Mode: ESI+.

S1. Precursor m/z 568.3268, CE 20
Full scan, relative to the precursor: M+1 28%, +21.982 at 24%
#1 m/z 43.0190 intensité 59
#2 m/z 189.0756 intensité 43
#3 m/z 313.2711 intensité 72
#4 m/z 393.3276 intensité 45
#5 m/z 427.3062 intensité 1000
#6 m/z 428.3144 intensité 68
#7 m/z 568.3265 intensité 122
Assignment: Losses from the precursor: C2H8NO4P to 427.3062. Assigned ions: 428.3144 C20H47NO6P+, 427.3062 C24H43O6+. Best ion formula, uncertain: C26H51NO10P+. Observed at 2.0 min.

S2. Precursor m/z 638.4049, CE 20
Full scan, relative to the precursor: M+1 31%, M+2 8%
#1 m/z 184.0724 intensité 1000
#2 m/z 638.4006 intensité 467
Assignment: Tentatively the lipid PC 23:1;O2 (C31H60NO10P, [M+H]+). Observed at 2.0 min.

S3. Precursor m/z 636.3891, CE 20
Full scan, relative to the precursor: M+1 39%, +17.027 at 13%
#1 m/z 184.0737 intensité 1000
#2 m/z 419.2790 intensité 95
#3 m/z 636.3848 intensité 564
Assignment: Best ion formula, uncertain: C31H59NO10P+. Observed at 2.0 min.

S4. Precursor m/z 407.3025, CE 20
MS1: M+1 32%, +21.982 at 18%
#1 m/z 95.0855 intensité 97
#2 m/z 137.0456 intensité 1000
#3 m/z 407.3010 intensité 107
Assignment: Fragments with one fitting formula: 137.0456 C5H5N4O+, 95.0855 C7H11+. Observed at 2.1 min.

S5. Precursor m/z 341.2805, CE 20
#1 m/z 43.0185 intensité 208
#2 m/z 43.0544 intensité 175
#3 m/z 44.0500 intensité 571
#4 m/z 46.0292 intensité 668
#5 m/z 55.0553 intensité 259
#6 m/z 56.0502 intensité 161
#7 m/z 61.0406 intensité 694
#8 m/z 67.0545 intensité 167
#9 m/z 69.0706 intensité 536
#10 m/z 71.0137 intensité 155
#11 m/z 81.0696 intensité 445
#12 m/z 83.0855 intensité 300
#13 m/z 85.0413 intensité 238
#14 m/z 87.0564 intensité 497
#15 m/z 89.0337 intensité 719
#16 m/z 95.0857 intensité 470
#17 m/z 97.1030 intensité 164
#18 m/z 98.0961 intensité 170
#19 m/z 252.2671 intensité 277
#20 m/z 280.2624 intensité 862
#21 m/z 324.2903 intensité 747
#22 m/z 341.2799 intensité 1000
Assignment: Best ion formula, uncertain: C19H37N2O3+. A better scan would help confirm this. Observed at 2.2 min.

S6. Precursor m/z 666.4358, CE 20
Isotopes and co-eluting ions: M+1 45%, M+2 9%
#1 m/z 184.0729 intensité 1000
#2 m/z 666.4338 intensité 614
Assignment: Tentatively the lipid PC 25:1;O2 (C33H64NO10P, [M+H]+). Observed at 2.2 min.

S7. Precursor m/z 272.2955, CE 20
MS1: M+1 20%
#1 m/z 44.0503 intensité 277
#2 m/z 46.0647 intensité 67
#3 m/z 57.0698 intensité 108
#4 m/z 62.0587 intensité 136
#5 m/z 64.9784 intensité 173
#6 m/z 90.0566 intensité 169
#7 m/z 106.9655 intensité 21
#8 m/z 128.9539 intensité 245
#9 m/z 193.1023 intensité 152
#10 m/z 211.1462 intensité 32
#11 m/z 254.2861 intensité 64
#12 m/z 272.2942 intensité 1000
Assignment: Best ion formula, uncertain: C17H38NO+. This spectrum alone may not be enough to confirm it. Observed at 2.2 min.

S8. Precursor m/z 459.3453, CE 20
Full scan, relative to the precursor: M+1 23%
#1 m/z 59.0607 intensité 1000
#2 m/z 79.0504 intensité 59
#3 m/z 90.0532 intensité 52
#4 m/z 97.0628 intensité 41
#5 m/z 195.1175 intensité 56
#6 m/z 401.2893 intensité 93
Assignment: Fragments with one fitting formula: 59.0607 C2H7N2+. Ranked ion formulas (unconfirmed): C24H47N2O6+ 0.16; C25H43N6O2+ 0.11. Observed at 2.3 min.

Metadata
Species named by the depositors: Mesocricetus auratus
Instrument: Agilent 6545 QTOF
Sample metadata: chromatography: Reversed phase; Agilent InfinityLab Poroshell 120 EC-C18 (100 x 3mm,2.7um); material: Brain
Data set: Advanced Lipidomics Using UHPLC-ESI-QTOF-MS/MS Reveals Novel Lipids in Hibernating Syrian Hamsters
Accession: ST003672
